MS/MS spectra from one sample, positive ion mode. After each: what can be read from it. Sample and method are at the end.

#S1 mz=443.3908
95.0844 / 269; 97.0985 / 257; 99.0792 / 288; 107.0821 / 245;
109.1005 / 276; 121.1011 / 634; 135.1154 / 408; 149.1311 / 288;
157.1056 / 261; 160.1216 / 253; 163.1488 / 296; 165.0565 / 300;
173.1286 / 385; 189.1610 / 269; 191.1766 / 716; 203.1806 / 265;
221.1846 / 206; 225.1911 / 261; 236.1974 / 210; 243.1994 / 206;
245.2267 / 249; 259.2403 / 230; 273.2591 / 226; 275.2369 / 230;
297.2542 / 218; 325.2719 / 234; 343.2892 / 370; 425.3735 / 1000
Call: Best ion formula, uncertain: C30H51O2+. This scan alone may not settle the call. Much of the strong signal is not assigned to this ion. Eluted at 9.1 min.

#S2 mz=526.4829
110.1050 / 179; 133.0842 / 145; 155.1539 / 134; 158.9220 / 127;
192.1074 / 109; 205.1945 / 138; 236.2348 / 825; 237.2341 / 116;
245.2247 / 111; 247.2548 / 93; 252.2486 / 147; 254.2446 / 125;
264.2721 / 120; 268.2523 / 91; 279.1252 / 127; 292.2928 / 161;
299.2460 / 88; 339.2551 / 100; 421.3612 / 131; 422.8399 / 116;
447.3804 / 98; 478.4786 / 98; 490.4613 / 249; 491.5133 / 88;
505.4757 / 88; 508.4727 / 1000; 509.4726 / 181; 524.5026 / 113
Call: Composition C32H64NO4+; not identified further. Much of the strong signal is not assigned to this ion. Eluted at 9.1 min.

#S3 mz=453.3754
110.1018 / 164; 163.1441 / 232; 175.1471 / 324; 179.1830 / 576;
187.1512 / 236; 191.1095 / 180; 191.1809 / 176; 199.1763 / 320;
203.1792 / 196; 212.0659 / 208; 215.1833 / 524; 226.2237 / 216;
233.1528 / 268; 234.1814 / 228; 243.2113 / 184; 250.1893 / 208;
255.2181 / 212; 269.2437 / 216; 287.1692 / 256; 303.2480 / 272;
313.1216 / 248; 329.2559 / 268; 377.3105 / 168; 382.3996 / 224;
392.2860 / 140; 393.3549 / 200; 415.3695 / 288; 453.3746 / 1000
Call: Best ion formula, uncertain: C31H49O2+. This scan alone may not settle the call. Much of the strong signal is not assigned to this ion. Eluted at 9.0 min.

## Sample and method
Source: Homo sapiens
Instrument: maXis
Preparation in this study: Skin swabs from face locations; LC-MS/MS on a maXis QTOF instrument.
Treatment: Colgate facial cleanser
Time: day 14, 4 hours after use
Material: facial skin swab
Data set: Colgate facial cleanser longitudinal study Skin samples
